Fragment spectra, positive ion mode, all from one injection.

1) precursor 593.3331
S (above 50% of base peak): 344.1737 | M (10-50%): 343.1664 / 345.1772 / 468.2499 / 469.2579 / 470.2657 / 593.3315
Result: Ion C33H45N4O6+, likely [M+H]+ of C33H44N4O6; structure open. Likely class: Tetrapyrroles and derivatives. Elutes at 4.2 min.
Assigned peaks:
  593.3315 C33H45N4O6+ precursor
  469.2579 C28H37O6+
Candidates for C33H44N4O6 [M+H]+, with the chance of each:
  CCC1=C(C)C(=O)NC1CC1=NC(=Cc2[nH]c(CC3NC(=O)C(CC)C3C)c(C)c2CCC(=O)O)C(CCC(=O)O)=C1C (in silico) 0.12
  CCC=C(C)C(Cc1[nH]c(C=C2N=C(CC3NC(=O)C(C)=C3CC)C(C)=C2CCC(=O)O)c(CCC(=O)O)c1C)NC=O 0.04
  something else 0.84

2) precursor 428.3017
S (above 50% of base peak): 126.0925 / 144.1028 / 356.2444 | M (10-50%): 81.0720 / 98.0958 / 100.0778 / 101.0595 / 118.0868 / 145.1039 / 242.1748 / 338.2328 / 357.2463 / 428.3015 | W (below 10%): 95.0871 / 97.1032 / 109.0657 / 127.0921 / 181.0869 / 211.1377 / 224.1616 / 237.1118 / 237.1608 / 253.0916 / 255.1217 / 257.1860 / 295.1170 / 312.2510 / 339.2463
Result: Best ion formula, uncertain: C23H42NO6+. Elutes at 4.3 min.
Assigned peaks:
  428.3015 C23H42NO6+ precursor
  356.2444 C19H34NO5+ (loss of C4H8O)
  338.2328 C19H32NO4+ (loss of C4H10O2)
  312.2510 C18H34NO3+
  255.1217 C13H19O5+
  242.1748 C13H24NO3+
  181.0869 C10H13O3+
  144.1028 C7H14NO2+
  126.0925 C7H12NO+
  118.0868 C5H12NO2+
  109.0657 C7H9O+
  101.0595 C5H9O2+
  100.0778 C5H10NO+
  98.0958 C6H12N+
  97.1032 C7H13+
  95.0871 C7H11+
  81.0720 C6H9+

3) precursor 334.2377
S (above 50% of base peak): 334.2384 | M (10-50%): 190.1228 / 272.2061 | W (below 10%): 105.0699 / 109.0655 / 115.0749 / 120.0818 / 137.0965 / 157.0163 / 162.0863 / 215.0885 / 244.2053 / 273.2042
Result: Ion C20H32NO3+, likely [M+H]+ of C20H31NO3; structure open. A better scan would help confirm this. Elutes at 4.3 min.
Assigned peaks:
  334.2384 C20H32NO3+ precursor
  244.2053 C17H26N+ (loss of C3H6O3)
  190.1228 C12H16NO+
  137.0965 C9H13O+
  120.0818 C8H10N+
  115.0749 C6H11O2+
  109.0655 C7H9O+
  105.0699 C8H9+

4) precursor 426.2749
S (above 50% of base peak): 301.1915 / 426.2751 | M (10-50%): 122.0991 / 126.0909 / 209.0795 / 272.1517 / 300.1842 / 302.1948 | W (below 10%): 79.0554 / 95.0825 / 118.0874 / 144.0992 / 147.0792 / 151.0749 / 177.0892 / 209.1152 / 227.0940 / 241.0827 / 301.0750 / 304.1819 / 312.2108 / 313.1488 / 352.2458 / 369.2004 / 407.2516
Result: Low-mass fragments fit 118.0874 C5H12NO2+, 79.0554 C6H7+. No confident formula. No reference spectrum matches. Elutes at 4.4 min.

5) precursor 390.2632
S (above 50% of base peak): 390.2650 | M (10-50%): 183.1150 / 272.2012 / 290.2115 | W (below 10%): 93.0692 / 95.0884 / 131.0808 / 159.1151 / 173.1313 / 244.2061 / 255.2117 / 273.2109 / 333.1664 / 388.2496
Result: Ion formula C23H36NO4+; adduct and structure open. A better scan would help confirm this. Elutes at 4.5 min.
Assigned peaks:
  390.2650 C23H36NO4+ precursor
  290.2115 C18H28NO2+
  272.2012 C18H26NO+
  255.2117 C19H27+
  244.2061 C17H26N+
  173.1313 C13H17+
  93.0692 C7H9+

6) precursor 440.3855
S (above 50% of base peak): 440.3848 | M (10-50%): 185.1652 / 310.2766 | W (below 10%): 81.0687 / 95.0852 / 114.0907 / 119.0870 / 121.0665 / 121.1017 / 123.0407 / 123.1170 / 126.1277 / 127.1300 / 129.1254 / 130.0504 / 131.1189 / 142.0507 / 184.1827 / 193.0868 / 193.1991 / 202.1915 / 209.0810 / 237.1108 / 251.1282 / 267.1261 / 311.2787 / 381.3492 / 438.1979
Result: Best ion formula, uncertain: C25H50N3O3+. Elutes at 4.6 min.
Assigned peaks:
  440.3848 C25H50N3O3+ precursor
  381.3492 C23H45N2O2+ (loss of C2H5NO)
  310.2766 C19H36NO2+
  202.1915 C10H24N3O+
  193.0868 C11H13O3+
  185.1652 C10H21N2O+
  184.1827 C10H22N3+
  142.0507 C6H8NO3+
  131.1189 C6H15N2O+
  130.0504 C5H8NO3+
  126.1277 C8H16N+
  123.1170 C9H15+
  121.1017 C9H13+
  121.0665 C8H9O+
  119.0870 C9H11+
  114.0907 C6H12NO+
  95.0852 C7H11+
  81.0687 C6H9+

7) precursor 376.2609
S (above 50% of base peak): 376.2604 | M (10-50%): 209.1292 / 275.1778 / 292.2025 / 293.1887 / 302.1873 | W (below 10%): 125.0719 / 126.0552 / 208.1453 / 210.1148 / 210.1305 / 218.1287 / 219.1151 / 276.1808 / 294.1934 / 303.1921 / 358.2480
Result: [M+H]+ of C21H33N3O3, probably CC(C)(C)C(=O)Nc1cc(NC(=O)C(C)(C)C)cc(NC(=O)C(C)(C)C)c1. Likely class: Benzene and substituted derivatives. Elutes at 5.5 min.
Assigned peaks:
  376.2604 C21H34N3O3+ precursor
  358.2480 C21H32N3O2+ (loss of H2O)
  302.1873 C17H24N3O2+ (loss of C4H10O)
  292.2025 C16H26N3O2+ (loss of C5H8O)
  275.1778 C16H23N2O2+
  219.1151 C12H15N2O2+
  218.1287 C12H16N3O+
  210.1148 C11H16NO3+
  209.1292 C11H17N2O2+
  208.1453 C11H18N3O+
  126.0552 C6H8NO2+
  125.0719 C6H9N2O+
Candidates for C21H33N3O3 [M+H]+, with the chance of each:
  CC(C)(C)C(=O)Nc1cc(NC(=O)C(C)(C)C)cc(NC(=O)C(C)(C)C)c1 0.71
  something else 0.29

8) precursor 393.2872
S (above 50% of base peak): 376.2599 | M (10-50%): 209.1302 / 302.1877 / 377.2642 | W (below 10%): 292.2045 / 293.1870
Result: Tentatively CC(C)(C)C(=O)Nc1cc(NC(=O)C(C)(C)C)cc(NC(=O)C(C)(C)C)c1 (C21H33N3O3, [M+NH4]+). Likely class: Benzene and substituted derivatives. Elutes at 5.5 min.
Assigned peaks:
  376.2599 C21H34N3O3+ (loss of NH3)
  293.1870 C16H25N2O3+
  292.2045 C16H26N3O2+
  209.1302 C11H17N2O2+
Candidates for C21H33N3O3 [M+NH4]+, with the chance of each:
  CC(C)(C)C(=O)Nc1cc(NC(=O)C(C)(C)C)cc(NC(=O)C(C)(C)C)c1 0.66
  N-[3,5-bis(2-methylbutanoylamino)phenyl]-2-methylbutanamide, CCC(C)C(=O)Nc1cc(NC(=O)C(C)CC)cc(NC(=O)C(C)CC)c1 0.05
  something else 0.29

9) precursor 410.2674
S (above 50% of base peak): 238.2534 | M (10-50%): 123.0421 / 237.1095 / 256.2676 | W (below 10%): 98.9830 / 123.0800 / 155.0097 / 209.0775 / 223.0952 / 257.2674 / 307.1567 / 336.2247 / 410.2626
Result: Ion C19H41NO6P+, likely [M+H]+ of C19H40NO6P; structure open. Elutes at 5.9 min.
Assigned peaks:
  238.2534 C16H32N+
  155.0097 C3H8O5P+
  123.0800 C8H11O+
  98.9830 H4O4P+

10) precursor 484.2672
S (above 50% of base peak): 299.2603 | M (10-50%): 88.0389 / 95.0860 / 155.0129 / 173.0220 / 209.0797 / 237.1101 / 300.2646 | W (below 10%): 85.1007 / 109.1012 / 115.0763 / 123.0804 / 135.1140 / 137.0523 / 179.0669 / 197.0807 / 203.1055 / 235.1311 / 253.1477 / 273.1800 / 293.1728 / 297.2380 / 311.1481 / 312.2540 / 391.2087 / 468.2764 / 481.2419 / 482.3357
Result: Tentatively the lipid LPS 15:0 (C21H42NO9P, [M+H]+). Elutes at 6.0 min.
Assigned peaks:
  391.2087 C15H36O9P+ (loss of C6H7N)
  312.2540 C18H34NO3+
  299.2603 C18H35O3+
  235.1311 C14H19O3+
  209.0797 C11H13O4+
  203.1055 C13H15O2+
  197.0807 C10H13O4+
  123.0804 C8H11O+
  115.0763 C6H11O2+
  109.1012 C8H13+
  95.0860 C7H11+
  88.0389 C3H6NO2+
  85.1007 C6H13+

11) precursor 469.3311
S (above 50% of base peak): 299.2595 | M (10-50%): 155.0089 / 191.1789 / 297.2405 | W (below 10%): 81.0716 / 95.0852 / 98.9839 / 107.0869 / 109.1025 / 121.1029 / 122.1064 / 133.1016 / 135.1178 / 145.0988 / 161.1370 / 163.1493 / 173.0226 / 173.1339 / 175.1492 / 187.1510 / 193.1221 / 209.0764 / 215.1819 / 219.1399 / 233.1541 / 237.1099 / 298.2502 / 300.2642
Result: Ion formula C30H45O4+; adduct and structure open. A better scan would help confirm this. Elutes at 6.2 min.
Assigned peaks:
  299.2595 C18H35O3+
  297.2405 C18H33O3+
  233.1541 C15H21O2+
  219.1399 C14H19O2+
  215.1819 C16H23+
  193.1221 C12H17O2+
  191.1789 C14H23+
  187.1510 C14H19+
  175.1492 C13H19+
  173.1339 C13H17+
  163.1493 C12H19+
  135.1178 C10H15+
  133.1016 C10H13+
  121.1029 C9H13+
  109.1025 C8H13+
  107.0869 C8H11+
  95.0852 C7H11+
  81.0716 C6H9+

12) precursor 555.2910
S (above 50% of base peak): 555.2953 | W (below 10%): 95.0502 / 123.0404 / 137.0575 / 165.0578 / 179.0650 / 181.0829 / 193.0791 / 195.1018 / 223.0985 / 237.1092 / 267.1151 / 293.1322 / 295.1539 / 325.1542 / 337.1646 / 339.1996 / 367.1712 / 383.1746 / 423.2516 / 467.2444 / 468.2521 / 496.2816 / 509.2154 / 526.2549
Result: Best ion formula, uncertain: C30H44NaO8+. A better scan would help confirm this. Elutes at 6.3 min.
Assigned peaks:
  555.2953 C30H44NaO8+ precursor
  423.2516 C25H36NaO4+
  383.1746 C19H27O8+
  367.1712 C17H28NaO7+
  223.0985 C12H15O4+
  181.0829 C8H14NaO3+
  137.0575 C6H10NaO2+
  95.0502 C6H7O+

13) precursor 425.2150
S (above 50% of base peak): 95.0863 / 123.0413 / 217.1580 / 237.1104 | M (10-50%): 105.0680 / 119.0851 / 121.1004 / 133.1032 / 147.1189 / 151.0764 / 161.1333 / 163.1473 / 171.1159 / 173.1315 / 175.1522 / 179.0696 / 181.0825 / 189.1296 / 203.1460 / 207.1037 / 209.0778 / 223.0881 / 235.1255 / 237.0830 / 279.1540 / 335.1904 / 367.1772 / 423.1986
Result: Best ion formula, uncertain: C20H34NaO8+. A better scan would help confirm this. Elutes at 6.4 min.
Assigned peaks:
  335.1904 C19H27O5+ (loss of CH7NaO3)
  209.0778 C9H14NaO4+
  207.1037 C12H15O3+
  203.1460 C14H19O+
  189.1296 C13H17O+
  181.0825 C8H14NaO3+
  161.1333 C12H17+
  151.0764 C9H11O2+
  147.1189 C11H15+
  133.1032 C10H13+
  95.0863 C7H11+

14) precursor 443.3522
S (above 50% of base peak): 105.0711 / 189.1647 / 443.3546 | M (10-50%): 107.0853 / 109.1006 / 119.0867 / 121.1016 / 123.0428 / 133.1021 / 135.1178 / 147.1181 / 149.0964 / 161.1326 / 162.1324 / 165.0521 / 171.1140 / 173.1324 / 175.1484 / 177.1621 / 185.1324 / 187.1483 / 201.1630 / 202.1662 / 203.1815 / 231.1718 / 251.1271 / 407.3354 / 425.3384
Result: Ion C29H47O3+, likely [M+H]+ of C29H46O3; structure open. Elutes at 6.5 min.
Assigned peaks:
  443.3546 C29H47O3+ precursor
  425.3384 C29H45O2+ (loss of H2O)
  407.3354 C29H43O+ (loss of 2 H2O)
  203.1815 C15H23+
  201.1630 C15H21+
  189.1647 C14H21+
  187.1483 C14H19+
  185.1324 C14H17+
  175.1484 C13H19+
  173.1324 C13H17+
  161.1326 C12H17+
  149.0964 C10H13O+
  147.1181 C11H15+
  135.1178 C10H15+
  133.1021 C10H13+
  121.1016 C9H13+
  119.0867 C9H11+
  109.1006 C8H13+
  107.0853 C8H11+
  105.0711 C8H9+
Candidates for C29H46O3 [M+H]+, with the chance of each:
  2alpha,3beta,23-trihydroxy-12,17-dien-28-norursane, CC1CCC2=C(C3=CCC4C5(C)CC(O)C(O)C(C)(CO)C5CCC4(C)C3(C)CC2)C1C 0.06
  CC1(C)CCC2(O)C(=O)CC3(C)C(=CCC4C5(C)CCC(O)C(C)(C)C5CCC43C)C2C1 0.04
  something else 0.90

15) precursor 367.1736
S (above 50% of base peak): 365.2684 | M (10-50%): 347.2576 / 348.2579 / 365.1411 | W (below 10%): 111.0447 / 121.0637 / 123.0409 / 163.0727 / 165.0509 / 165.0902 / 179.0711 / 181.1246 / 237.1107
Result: Best ion formula, uncertain: C17H28NaO7+. This spectrum alone may not be enough to confirm it. Much of the strong signal is not assigned to this ion. Elutes at 6.7 min.

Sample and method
Organism or sample type: Rhinoceros unicornis
Mass spectrometer: maXis
Study design: Fecal extracts from rhinoceros were analysed by LC-MS/MS before and after fecal microbiota transplant (FMT).
Extract: methanol
Material: feces
Method: maXis C18 UHPLC positive
Dataset: SD Zoo - Rhino FMT - Maxis
MassIVE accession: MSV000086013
